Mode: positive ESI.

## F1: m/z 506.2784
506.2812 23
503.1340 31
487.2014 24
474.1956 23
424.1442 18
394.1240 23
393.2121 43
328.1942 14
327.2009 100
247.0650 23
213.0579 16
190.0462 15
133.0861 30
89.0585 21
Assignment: Best ion formula, uncertain: C20H44NO13+. This scan alone may not settle the call. It comes off at 136 s.

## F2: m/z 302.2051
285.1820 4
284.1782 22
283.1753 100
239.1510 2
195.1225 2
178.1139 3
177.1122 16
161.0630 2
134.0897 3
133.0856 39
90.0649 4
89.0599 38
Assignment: Likely magnesium adduct ion: MgC16H31O2Na+. It comes off at 128 s.

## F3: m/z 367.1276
365.1982 6
339.0475 5
336.1747 5
321.1224 100 C19H17N2O3+
321.0768 8 C19H13O5+
277.0932 17 C14H15NO5+•
275.0817 5 C17H11N2O2+
251.0770 30 C12H13NO5+•
249.0837 5
233.0701 15 C15H9N2O+
209.0918 8 C10H13N2O3+
207.0592 6
189.0463 10
115.0537 5 C9H7+
Assignment: Best ion formula, uncertain: C20H19N2O5+. This scan alone may not settle the call. It comes off at 129 s.

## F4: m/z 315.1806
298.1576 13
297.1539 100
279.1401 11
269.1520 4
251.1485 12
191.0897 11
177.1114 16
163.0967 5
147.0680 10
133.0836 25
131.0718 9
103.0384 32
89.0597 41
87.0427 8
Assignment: Likely magnesium adduct ion: MgC15H31O3S+. It comes off at 129 s.

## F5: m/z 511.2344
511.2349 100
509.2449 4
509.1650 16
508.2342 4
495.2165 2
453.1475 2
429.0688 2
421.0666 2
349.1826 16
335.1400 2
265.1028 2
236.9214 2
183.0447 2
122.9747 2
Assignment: Best ion formula, uncertain: C20H40NaO13+. This ion alone may not settle the call. It comes off at 135 s.

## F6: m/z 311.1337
309.1331 10
297.1567 100
287.0453 7
279.1463 7
235.1193 10
191.0900 28 C8H15O5+
177.1139 14
163.0958 6 C7H15O4+
147.0659 23 C6H11O4+
110.0707 7
103.0759 17 C5H11O2+
103.0393 36 C4H7O3+
89.0592 20 C4H9O2+
87.0414 9
Assignment: Ion C12H23O9+, likely [M+H]+ of C12H22O9; structure open. This scan alone may not settle the call. It comes off at 131 s.

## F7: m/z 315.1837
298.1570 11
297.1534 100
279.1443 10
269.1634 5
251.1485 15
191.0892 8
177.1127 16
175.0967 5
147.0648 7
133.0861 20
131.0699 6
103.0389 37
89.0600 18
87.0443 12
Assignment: Likely magnesium adduct ion: MgC15H31O3S+. It comes off at 129 s.

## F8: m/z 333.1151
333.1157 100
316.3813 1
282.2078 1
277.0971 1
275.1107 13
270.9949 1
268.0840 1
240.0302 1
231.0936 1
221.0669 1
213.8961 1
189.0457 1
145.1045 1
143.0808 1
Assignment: Best ion formula, uncertain: C12H22NaO9+. It comes off at 132 s.

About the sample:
Species: Homo sapiens
Instrument: maXis
Study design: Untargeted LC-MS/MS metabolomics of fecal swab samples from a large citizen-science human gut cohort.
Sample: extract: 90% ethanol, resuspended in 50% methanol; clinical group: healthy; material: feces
Data set: AmericanGut3K dataset
Repository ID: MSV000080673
